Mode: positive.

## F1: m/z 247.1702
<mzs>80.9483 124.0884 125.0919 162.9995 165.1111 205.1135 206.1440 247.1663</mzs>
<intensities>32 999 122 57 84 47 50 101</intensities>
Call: Ion formula probably C16H23O2+. This scan alone may not settle the call. Confidence 0.86. It comes off at 9.5 min.

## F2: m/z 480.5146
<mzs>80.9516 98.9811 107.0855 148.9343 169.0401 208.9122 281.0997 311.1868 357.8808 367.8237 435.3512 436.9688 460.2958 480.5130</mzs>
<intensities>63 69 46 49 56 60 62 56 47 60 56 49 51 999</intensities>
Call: Ion formula probably C32H66NO+. This scan alone may not settle the call. It comes off at 9.5 min.

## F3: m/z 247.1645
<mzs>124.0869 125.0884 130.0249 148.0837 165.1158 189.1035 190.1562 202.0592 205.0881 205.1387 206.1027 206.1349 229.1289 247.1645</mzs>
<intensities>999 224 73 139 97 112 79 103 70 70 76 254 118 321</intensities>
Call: Ion formula probably C11H23N2O4+. This scan alone may not settle the call. It comes off at 9.5 min.

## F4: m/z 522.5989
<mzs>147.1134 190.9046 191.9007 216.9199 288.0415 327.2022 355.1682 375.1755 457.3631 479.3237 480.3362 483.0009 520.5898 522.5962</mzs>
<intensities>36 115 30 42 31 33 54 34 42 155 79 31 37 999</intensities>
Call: Ion formula probably C36H76N+. This scan alone may not settle the call. It comes off at 9.6 min.

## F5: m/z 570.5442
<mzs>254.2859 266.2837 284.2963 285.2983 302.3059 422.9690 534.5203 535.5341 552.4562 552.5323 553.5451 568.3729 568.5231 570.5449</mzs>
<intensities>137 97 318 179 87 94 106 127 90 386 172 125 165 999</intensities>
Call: A weak lead: Cer 35:0;O3, C35H71NO4, [M+H]+. It comes off at 9.7 min.

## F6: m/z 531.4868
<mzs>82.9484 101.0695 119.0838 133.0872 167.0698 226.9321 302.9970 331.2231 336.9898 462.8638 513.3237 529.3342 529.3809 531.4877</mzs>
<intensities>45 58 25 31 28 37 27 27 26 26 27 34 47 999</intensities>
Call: Ion formula probably C32H64N2NaO2+. This ion alone may not settle the call. It comes off at 9.7 min.

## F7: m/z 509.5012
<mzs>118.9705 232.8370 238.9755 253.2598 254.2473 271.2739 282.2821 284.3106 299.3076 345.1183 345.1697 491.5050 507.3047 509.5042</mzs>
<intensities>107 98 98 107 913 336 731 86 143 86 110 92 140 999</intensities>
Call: Ion formula probably C32H65N2O2+. This scan alone may not settle the call. It comes off at 9.7 min.

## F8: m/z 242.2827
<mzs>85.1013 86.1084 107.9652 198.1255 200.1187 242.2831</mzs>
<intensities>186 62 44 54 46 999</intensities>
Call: Ion formula probably C16H36N+. Confidence 0.51. It comes off at 9.8 min.
Candidates for C16H35N [M+H]+, with the chance of each: Hexadecylamine, CCCCCCCCCCCCCCCCN, p=30% | none of these, p=70%
Peak formulas, by exact mass: 242.2831: C16H36N+ (precursor) | 85.1013: C6H13+

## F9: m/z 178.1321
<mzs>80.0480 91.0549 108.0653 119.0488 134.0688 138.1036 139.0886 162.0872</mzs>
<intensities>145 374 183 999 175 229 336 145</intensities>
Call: By mass alone: 108.0653 C3H10NO3+. It comes off at 9.8 min.

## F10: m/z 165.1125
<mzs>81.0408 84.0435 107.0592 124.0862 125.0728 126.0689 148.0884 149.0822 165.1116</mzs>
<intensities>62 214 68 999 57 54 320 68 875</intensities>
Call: By mass alone: 124.0862 C6H10N3+. It comes off at 9.8 min.

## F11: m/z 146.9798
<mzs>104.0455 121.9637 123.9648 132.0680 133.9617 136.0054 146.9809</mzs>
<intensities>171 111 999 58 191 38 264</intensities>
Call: Likely inorganic or metal-containing ion. Confidence 0.80. It comes off at 9.8 min.

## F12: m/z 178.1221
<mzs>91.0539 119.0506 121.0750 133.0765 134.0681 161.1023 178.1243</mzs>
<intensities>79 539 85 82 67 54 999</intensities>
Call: By mass alone: 121.0750 C7H9N2+, 91.0539 C7H7+. It comes off at 9.9 min.

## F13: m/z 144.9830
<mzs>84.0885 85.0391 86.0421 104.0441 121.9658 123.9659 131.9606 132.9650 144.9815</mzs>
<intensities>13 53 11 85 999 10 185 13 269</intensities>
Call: Likely inorganic or metal-containing ion. Confidence 0.80. It comes off at 9.9 min.

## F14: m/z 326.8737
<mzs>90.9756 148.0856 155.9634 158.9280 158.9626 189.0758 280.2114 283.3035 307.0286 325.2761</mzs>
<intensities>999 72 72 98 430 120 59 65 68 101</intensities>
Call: Likely inorganic or metal-containing ion. This scan alone may not settle the call. Confidence 0.75. It comes off at 10.1 min.

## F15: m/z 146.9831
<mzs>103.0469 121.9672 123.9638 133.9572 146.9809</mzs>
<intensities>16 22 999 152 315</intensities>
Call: Likely inorganic or metal-containing ion. Confidence 0.80. It comes off at 10.1 min.

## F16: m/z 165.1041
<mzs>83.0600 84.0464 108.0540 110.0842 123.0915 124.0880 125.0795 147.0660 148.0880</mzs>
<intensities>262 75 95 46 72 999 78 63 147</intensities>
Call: Unassigned. It comes off at 10.2 min.

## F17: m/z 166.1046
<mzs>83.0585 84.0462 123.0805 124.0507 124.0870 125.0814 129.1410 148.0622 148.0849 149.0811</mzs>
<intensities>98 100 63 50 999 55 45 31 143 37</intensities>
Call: Unknown. It comes off at 10.2 min.

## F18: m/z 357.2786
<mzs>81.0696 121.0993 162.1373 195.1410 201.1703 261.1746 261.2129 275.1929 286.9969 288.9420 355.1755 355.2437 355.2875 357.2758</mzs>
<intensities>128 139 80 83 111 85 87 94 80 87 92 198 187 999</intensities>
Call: Composition C24H37O2+; not identified further. This scan alone may not settle the call. It comes off at 10.3 min.

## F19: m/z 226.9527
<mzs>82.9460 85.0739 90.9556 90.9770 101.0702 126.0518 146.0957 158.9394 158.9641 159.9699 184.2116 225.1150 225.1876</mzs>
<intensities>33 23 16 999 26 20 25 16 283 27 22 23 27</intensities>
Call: Probably not a sample metabolite as such: salt cluster ion, C3H3O6Na4+. Confidence 0.97. It comes off at 10.3 min.

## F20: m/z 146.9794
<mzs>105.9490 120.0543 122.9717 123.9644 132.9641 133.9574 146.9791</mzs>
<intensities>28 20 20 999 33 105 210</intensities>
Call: Likely inorganic or metal-containing ion. Confidence 0.80. It comes off at 10.3 min.

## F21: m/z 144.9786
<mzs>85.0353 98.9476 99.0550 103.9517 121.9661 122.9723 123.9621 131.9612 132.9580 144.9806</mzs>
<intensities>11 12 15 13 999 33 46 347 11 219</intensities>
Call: Likely inorganic or metal-containing ion. Confidence 0.80. It comes off at 10.3 min.

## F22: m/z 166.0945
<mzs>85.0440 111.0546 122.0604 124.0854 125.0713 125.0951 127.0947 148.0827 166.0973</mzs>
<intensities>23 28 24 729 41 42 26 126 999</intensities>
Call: Losses from the precursor: H2O to 148.0827. It comes off at 10.3 min.

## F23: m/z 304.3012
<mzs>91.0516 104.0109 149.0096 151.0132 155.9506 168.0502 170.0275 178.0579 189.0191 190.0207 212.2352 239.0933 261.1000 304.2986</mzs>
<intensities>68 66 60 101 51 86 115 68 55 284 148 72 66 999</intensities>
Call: Composition C21H38N+; not identified further. This scan alone may not settle the call. It comes off at 10.4 min.

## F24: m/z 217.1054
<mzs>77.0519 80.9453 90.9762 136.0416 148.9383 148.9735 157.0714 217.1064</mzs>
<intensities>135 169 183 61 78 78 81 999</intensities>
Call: Likely inorganic or metal-containing ion. This scan alone may not settle the call. Confidence 0.69. It comes off at 10.4 min.

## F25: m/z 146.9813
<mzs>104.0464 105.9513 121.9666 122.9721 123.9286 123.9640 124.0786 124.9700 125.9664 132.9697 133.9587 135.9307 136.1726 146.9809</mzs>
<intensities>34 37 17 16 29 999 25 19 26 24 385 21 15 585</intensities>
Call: Likely inorganic or metal-containing ion. Confidence 0.80. It comes off at 10.4 min.

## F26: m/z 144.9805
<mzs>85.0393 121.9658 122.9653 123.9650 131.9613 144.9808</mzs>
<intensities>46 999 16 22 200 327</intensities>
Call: Likely inorganic or metal-containing ion. Confidence 0.80. It comes off at 10.4 min.

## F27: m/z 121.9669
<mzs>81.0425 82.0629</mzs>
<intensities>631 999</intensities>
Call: Likely inorganic or metal-containing ion. This scan alone may not settle the call. Confidence 0.64. It comes off at 10.4 min.

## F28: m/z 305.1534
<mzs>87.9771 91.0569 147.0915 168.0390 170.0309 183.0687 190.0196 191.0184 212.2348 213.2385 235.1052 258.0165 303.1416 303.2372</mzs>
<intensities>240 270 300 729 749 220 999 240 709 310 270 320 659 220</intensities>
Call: By mass alone: 147.0915 C9H11N2+. It comes off at 10.4 min.

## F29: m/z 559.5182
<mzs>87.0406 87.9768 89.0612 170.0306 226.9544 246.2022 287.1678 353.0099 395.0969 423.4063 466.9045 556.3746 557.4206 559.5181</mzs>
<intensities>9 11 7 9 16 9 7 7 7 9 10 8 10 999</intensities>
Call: Ion formula probably C34H68N2NaO2+. This ion alone may not settle the call. It comes off at 10.5 min.

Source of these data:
Species: Homo sapiens
Acquired on: maXis impact HD
Study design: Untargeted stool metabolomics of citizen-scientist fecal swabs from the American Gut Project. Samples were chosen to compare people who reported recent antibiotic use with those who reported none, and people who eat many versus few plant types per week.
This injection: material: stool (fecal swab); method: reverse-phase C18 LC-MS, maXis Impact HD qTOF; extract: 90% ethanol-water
Data set: American Gut Phase 1 - Metabolomics
Keywords: human, stool, fecal, metabolome
